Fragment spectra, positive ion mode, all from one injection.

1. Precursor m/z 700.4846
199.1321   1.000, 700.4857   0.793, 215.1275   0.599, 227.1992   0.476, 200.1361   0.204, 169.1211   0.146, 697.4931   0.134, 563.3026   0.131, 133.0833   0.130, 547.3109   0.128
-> Ion formula probably C34H70NO13+. tR 421 s.
Peak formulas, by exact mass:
  169.1211 C10H17O2+
  199.1321 C11H19O3+
  215.1275 C11H19O4+
  227.1992 C14H27O2+
  700.4857 C34H70NO13+ precursor

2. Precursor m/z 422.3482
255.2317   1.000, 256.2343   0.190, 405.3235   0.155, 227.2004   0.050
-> The ion is C22H48NO6+. Much of the strong signal is not assigned to this ion. tR 420 s.

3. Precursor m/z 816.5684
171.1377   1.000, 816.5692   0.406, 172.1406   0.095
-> Ion formula probably C40H82NO15+. tR 420 s.
Possible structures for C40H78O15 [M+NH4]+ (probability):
  CCCCCCCC(=O)OCCOCCOCCOCCOCCOCCOCCOCCOCCOCCOCCOCCOC(=O)CCCCCCC (0.30)
  CCCCC(CC)C(=O)OCCOCCOCCOCCOCCOCCOCCOCCOCCOCCOCCOCCOC(=O)C(CC)CCCC (0.08)
  none of these (0.62)
Peak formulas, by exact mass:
  171.1377 C10H19O2+
  816.5692 C40H82NO15+ precursor

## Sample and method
Organism: Homo sapiens
Mass spectrometer: maXis impact HD
Study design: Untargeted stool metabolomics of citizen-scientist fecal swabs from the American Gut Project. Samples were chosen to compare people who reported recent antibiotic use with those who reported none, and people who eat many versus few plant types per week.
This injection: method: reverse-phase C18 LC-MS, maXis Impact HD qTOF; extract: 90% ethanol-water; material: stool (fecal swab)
Title: American Gut Phase 1 - Metabolomics
